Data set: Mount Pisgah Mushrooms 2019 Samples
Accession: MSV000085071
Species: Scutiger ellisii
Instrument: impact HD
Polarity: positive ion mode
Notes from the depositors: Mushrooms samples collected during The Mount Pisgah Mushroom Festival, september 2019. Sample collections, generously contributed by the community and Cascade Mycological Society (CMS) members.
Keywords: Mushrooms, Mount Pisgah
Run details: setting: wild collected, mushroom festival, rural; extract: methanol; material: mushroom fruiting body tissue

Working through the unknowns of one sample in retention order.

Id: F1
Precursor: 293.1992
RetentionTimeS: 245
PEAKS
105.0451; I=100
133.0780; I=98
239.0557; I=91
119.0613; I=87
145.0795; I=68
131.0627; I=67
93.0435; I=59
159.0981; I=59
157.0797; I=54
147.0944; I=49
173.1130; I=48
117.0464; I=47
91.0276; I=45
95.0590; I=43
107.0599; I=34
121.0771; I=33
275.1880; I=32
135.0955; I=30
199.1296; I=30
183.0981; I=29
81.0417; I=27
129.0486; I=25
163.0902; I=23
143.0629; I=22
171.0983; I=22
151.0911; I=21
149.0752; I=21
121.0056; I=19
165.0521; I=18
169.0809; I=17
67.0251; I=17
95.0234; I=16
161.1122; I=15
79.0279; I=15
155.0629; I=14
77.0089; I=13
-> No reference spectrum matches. Formula: undetermined. Losses from the precursor: H2O to 275.1880. Small ions: 107.0599 C6H7N2+, 105.0451 C6H5N2+.

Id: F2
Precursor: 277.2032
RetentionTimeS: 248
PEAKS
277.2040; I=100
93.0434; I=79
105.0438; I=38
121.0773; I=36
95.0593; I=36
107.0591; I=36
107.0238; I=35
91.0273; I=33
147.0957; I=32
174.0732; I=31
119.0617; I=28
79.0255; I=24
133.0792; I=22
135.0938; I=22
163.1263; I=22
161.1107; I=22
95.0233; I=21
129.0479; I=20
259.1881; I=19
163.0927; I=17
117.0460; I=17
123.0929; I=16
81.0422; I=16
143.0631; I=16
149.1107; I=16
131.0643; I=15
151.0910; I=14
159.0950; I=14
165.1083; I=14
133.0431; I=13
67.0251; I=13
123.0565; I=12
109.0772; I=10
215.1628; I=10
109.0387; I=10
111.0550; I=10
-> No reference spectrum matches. Formula: undetermined. Small ions: 111.0550 C5H7N2O+, 95.0233 C4H3N2O+.

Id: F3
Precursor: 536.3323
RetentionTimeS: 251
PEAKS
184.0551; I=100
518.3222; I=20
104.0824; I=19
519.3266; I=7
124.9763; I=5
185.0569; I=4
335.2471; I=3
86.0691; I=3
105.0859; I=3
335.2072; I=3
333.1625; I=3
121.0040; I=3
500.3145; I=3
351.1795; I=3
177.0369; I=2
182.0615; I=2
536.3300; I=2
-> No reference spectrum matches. Formula: undetermined. Losses from the precursor: H2O to 518.3222. Small ions: 104.0824 C3H10N3O+.

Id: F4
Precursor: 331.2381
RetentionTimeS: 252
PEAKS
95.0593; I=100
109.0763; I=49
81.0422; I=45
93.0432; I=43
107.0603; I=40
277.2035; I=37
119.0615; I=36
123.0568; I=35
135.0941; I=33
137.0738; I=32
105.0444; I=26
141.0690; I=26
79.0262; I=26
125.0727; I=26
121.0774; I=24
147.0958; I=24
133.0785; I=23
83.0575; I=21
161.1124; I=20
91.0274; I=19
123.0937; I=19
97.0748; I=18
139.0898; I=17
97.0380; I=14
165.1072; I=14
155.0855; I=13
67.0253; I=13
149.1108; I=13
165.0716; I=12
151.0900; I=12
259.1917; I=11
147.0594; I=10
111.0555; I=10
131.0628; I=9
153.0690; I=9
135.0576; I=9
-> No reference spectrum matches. Formula: undetermined. Small ions: 155.0855 C12H11+, 141.0690 C11H9+, 111.0555 C5H7N2O+, 109.0763 C6H9N2+, 107.0603 C6H7N2+, 105.0444 C6H5N2+.

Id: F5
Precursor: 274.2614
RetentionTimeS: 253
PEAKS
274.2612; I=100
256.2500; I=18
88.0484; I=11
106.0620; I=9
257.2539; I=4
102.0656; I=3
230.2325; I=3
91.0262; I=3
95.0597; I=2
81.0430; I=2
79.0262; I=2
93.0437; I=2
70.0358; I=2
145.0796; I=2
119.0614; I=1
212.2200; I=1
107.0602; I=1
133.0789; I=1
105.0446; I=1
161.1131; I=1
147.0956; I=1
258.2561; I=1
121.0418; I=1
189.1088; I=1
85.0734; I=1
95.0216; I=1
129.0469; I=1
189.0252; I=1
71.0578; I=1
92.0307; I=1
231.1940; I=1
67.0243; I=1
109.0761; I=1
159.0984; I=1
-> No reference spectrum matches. Formula: undetermined. Losses from the precursor: H2O to 256.2500. Small ions: 102.0656 C3H8N3O+.

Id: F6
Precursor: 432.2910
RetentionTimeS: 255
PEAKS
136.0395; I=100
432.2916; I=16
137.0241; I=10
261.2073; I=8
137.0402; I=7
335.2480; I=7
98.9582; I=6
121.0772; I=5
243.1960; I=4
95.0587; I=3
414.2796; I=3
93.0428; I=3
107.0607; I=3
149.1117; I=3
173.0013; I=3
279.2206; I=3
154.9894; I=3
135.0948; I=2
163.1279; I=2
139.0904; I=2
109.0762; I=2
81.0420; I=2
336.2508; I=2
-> Tentative composition C29H38NO2+. This scan alone may not settle the call. Confidence 0.76.
Peaks:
432.2916 precursor
136.0395 C7H6NO2+
Structure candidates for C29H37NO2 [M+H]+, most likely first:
0.20 Aglepristone, CC=CC1(O)CCC2C3CCC4=CC(=O)CCC4=C3C(c3ccc(N(C)C)cc3)CC21C
0.80 something else

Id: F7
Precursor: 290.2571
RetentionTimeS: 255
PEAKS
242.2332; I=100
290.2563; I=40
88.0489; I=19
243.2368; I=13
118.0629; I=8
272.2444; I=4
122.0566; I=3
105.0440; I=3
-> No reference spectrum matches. Formula: undetermined.

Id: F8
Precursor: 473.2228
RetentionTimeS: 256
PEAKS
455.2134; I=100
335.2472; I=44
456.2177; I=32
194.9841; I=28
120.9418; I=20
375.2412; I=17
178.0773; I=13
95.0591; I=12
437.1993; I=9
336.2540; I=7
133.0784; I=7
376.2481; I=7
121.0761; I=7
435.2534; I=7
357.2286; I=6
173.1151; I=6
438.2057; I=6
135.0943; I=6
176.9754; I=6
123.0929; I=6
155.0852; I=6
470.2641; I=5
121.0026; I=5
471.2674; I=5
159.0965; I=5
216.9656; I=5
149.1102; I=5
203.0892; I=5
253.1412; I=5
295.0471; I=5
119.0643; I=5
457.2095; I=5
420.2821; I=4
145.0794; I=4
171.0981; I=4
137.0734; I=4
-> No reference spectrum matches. Formula: undetermined. Small ions: 155.0852 C12H11+, 121.0761 C7H9N2+.
